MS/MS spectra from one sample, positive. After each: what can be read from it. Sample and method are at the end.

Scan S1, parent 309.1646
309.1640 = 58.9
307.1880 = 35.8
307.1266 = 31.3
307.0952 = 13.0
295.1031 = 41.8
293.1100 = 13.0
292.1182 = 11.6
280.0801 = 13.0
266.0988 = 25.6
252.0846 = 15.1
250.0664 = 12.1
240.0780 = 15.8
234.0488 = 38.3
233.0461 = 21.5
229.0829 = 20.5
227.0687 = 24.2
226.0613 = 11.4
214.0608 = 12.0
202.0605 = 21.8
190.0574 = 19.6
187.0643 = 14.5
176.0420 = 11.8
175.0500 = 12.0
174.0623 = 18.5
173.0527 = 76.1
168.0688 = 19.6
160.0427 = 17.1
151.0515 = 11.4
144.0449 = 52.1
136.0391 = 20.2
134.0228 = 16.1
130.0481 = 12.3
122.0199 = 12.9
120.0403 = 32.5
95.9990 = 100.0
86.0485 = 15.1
Probably not a sample metabolite as such: calcium adduct ion, CaC10H29N4O2S+. Estimated probability 0.59. Observed at 3.1 min.

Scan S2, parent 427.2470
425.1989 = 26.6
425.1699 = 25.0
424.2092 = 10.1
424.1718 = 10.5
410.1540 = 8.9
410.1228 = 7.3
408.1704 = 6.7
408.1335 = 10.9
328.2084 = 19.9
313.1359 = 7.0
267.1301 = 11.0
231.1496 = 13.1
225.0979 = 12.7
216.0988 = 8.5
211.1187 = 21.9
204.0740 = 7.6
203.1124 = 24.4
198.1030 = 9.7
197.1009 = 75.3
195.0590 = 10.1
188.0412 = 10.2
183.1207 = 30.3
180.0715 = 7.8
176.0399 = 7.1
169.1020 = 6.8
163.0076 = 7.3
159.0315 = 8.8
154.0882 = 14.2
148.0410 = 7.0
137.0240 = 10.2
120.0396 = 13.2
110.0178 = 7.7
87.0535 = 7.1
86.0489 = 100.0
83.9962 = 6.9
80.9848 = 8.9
Low-mass fragments fit 169.1020 C13H13+. Observed at 3.1 min.

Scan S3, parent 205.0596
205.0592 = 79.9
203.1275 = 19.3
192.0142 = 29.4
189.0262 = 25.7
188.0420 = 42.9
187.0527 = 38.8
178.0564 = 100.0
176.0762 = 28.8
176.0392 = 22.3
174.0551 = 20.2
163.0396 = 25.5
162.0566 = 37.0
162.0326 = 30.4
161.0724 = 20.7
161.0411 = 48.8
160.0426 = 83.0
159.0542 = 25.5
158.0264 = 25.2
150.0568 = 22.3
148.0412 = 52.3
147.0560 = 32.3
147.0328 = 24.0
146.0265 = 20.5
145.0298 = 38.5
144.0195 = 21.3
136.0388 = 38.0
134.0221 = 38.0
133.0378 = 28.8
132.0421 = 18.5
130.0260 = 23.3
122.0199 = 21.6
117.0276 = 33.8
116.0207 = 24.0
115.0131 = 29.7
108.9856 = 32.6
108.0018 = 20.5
Precursor loses CH2O2 to 159.0542, C2H5NO2 to 130.0260. Observed at 3.1 min.

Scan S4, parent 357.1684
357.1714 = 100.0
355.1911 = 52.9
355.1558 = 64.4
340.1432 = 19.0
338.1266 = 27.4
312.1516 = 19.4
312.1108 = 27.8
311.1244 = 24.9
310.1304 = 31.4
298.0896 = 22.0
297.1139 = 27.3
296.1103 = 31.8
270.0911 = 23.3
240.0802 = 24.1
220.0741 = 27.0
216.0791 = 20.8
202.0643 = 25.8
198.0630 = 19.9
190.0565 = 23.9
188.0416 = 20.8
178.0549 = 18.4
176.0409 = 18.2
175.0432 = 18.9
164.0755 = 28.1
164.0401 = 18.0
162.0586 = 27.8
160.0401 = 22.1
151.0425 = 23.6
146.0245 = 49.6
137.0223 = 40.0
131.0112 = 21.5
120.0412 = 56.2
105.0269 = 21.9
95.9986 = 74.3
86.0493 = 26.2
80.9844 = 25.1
Precursor loses C2H7N to 312.1108, C2H6O to 311.1244. Observed at 3.4 min.

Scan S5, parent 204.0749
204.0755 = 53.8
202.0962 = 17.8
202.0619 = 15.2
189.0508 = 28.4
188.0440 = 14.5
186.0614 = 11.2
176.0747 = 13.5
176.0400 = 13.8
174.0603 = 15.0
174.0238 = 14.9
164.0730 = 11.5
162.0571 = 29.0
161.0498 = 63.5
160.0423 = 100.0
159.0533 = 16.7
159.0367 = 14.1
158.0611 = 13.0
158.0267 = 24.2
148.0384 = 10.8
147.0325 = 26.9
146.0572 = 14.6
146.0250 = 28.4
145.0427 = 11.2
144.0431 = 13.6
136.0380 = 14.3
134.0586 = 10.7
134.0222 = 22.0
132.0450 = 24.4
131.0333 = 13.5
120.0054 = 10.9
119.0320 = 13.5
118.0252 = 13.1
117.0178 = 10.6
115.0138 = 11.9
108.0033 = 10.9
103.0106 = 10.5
Probably not a sample metabolite as such: calcium adduct ion, CaC7H18NOS+. Estimated probability 0.59. Observed at 3.5 min.

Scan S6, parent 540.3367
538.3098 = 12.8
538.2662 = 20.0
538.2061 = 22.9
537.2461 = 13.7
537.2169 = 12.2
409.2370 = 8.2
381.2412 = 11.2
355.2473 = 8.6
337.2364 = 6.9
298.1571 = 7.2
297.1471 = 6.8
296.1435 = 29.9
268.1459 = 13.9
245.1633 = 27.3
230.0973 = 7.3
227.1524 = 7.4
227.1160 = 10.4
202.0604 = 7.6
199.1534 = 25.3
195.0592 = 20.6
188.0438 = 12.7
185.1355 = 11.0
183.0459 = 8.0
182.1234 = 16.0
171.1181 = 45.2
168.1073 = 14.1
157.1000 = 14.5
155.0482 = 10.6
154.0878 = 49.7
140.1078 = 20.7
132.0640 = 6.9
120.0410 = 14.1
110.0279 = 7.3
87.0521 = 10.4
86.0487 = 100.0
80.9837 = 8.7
Low-mass fragments fit 140.1078 C8H14NO+. Observed at 3.7 min.

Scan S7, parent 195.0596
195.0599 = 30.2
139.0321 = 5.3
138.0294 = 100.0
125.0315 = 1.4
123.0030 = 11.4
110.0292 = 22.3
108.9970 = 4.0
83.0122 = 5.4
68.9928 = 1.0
No annotation. Observed at 3.9 min.

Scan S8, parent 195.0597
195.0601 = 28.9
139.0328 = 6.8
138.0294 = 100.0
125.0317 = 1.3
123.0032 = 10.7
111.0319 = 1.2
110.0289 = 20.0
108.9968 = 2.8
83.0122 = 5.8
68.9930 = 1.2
Unknown. Observed at 3.9 min.

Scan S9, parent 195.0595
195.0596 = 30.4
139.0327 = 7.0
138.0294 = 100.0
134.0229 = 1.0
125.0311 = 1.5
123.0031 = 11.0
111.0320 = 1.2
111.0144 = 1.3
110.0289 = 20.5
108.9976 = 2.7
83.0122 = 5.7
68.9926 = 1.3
Not annotated. Observed at 4.0 min.

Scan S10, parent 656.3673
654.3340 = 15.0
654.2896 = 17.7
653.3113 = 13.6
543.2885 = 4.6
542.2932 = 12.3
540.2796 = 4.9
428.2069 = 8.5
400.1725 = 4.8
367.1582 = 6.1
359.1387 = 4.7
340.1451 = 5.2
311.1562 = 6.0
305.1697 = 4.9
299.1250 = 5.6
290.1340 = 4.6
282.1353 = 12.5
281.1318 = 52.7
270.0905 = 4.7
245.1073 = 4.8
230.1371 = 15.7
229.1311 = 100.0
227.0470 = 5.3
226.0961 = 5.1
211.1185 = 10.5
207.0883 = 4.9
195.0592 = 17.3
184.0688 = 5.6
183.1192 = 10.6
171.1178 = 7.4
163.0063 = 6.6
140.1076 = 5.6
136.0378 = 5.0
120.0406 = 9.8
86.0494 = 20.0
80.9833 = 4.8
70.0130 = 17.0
Low-mass fragments fit 171.1178 C13H15+, 140.1076 C8H14NO+. Observed at 4.2 min.

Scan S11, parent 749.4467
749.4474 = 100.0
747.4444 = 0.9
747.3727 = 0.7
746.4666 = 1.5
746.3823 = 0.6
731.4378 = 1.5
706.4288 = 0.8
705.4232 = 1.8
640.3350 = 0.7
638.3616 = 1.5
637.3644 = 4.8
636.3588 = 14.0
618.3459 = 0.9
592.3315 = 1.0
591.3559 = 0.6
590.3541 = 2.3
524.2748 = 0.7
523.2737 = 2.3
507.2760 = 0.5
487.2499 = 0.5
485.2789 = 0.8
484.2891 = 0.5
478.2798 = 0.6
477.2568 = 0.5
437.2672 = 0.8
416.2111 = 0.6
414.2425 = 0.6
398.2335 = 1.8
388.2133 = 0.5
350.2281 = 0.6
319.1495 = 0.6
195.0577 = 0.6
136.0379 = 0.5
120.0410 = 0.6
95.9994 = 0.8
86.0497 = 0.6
Unknown. Observed at 4.4 min.

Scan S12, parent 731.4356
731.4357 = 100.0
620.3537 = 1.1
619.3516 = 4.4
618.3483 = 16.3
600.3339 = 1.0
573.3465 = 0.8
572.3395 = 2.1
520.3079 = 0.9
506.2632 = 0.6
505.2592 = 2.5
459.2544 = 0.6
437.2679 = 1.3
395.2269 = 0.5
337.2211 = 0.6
Ranked ion formulas (unconfirmed): C36H63N2O13+, score 0.09. Observed at 4.6 min.

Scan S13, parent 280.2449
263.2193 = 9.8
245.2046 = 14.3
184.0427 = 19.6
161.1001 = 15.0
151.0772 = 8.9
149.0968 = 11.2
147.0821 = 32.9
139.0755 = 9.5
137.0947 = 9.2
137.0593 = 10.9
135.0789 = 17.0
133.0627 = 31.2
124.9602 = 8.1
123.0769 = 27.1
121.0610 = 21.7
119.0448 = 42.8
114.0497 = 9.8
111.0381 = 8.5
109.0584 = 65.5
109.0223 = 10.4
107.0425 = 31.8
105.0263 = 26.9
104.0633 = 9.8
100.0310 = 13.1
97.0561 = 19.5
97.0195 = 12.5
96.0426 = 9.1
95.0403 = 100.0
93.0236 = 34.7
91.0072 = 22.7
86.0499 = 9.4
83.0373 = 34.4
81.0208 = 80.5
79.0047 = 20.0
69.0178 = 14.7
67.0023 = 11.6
No annotation. Observed at 4.9 min.

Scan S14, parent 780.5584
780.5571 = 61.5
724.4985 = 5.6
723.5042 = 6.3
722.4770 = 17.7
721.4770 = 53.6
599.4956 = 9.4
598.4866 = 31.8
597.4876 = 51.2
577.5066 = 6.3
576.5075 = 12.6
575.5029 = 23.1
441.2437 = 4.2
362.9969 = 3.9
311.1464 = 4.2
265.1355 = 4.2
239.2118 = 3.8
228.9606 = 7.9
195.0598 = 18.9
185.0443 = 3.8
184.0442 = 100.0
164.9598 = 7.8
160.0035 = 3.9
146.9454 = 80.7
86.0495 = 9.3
Ion formula probably C42H80NNaO8P+. Class: Glycerophospholipids. Estimated probability 0.59. Observed at 6.4 min.
Fragment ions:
780.5571 precursor
722.4770 C38H70NNaO8P+ loss of C4H10
721.4770 C39H71NaO8P+ loss of C3H9N
146.9454 CHNaO5P+

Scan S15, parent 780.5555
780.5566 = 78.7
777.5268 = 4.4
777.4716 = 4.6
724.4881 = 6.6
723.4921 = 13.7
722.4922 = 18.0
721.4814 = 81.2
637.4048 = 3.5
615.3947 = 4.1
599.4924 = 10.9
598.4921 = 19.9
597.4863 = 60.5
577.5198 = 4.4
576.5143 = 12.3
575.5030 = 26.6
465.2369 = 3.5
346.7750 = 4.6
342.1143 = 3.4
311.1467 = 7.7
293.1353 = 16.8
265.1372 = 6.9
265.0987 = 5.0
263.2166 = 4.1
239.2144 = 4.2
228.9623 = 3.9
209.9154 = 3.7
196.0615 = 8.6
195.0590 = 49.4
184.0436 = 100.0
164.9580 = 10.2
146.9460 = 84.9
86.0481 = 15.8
Ion formula probably C42H80NNaO8P+. Class: Glycerophospholipids. Estimated probability 0.59. Observed at 6.4 min.
Fragment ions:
780.5566 precursor
724.4881 C38H72NNaO8P+ loss of C4H8
723.4921 C39H73NaO8P+ loss of C3H7N
721.4814 C39H71NaO8P+ loss of C3H9N
293.1353 C14H22NaO5+
164.9580 C3H2O6P+
146.9460 CHNaO5P+

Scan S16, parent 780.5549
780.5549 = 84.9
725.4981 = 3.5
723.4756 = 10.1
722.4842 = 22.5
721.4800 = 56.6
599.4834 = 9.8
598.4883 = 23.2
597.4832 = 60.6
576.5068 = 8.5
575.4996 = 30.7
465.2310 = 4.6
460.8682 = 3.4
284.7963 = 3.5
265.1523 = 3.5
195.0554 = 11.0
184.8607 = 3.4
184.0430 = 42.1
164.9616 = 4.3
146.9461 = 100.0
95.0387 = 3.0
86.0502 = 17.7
Ion formula probably C42H80NNaO8P+. Class: Glycerophospholipids. Estimated probability 0.59. Observed at 6.5 min.
Fragment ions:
780.5549 precursor
721.4800 C39H71NaO8P+ loss of C3H9N
146.9461 CHNaO5P+

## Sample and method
Sample origin: Paenibacillus peoriae
Instrument: impact HD
This injection: time: day 2; extract: 50% methanol in water; material: ground coffee culture extract
Data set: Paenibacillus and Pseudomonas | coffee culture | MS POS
